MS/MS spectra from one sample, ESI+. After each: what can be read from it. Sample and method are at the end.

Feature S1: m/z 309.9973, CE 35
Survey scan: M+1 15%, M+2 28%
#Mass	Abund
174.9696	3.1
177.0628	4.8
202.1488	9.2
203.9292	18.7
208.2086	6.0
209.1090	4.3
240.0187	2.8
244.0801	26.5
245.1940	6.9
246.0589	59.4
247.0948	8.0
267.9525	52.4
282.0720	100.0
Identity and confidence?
Reads as inorganic or metal-containing ion. This scan alone may not settle the call. (p = 0.78). RT = 171 s

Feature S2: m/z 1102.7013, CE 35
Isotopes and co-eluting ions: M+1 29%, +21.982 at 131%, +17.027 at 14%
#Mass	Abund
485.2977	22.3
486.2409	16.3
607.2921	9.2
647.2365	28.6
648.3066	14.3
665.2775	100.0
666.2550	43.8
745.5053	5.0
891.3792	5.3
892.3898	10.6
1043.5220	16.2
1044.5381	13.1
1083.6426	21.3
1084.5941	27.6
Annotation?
Tentatively Aureobasidin A, CCC(C)C1NC(=O)C2CCCN2C(=O)C(Cc2ccccc2)N(C)C(=O)C(Cc2ccccc2)NC(=O)C(C(C)C)N(C)C(=O)C(C(C)CC)OC(=O)C(C(C)(C)O)N(C)C(=O)C(CC(C)C)NC(=O)C(C(C)C)N(C)C1=O or a related isomer (C60H92N8O11, [M+H]+). What was isolated is the M+1 isotope of that ion. (p = 0.52). RT = 171 s

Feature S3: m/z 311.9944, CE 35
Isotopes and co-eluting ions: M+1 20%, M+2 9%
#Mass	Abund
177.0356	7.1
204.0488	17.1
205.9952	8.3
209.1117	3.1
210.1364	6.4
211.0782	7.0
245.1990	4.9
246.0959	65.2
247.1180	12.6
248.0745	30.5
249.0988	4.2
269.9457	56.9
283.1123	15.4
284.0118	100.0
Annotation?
Reads as inorganic or metal-containing ion. This scan alone may not settle the call. (p = 0.78). RT = 172 s

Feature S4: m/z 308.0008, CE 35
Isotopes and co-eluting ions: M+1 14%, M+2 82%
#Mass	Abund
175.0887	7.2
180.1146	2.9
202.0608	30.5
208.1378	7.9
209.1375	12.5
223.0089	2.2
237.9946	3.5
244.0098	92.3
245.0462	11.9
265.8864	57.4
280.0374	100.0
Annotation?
Reads as inorganic or metal-containing ion. This scan alone may not settle the call. (p = 0.78). RT = 172 s

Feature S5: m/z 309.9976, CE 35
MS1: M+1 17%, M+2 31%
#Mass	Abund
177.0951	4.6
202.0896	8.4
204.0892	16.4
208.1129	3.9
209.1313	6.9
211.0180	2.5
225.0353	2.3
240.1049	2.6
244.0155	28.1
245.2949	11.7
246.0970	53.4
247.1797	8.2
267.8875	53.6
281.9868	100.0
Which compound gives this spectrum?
Reads as inorganic or metal-containing ion. This scan alone may not settle the call. (p = 0.78). RT = 172 s

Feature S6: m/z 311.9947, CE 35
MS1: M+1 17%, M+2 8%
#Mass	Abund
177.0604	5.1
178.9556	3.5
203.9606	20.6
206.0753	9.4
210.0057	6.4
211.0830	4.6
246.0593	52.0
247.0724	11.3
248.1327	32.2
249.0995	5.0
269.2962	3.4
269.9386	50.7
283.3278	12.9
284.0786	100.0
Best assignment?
Reads as inorganic or metal-containing ion. This scan alone may not settle the call. (p = 0.78). RT = 173 s

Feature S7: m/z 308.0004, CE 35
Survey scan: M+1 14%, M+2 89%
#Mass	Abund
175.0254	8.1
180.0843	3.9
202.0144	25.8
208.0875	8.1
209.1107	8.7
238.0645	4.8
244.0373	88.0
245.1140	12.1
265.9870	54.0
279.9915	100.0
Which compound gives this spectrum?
Reads as inorganic or metal-containing ion. This scan alone may not settle the call. (p = 0.78). RT = 174 s

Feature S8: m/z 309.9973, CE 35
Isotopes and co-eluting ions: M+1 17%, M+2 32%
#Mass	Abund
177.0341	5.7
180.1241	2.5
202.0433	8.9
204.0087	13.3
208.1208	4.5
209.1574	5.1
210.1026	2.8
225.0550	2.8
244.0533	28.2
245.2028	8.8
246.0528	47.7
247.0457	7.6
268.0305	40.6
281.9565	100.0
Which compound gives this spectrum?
Reads as inorganic or metal-containing ion. This scan alone may not settle the call. (p = 0.78). RT = 174 s

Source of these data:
Source given for the study: Brassica oleracea var. capitata
Mass spectrometer: LTQ-FT (Thermo Fisher Scientific)
Run details: cultivar: Hatukoi; tissue: leaf; organism: Brassica oleracea var. capitata
Title: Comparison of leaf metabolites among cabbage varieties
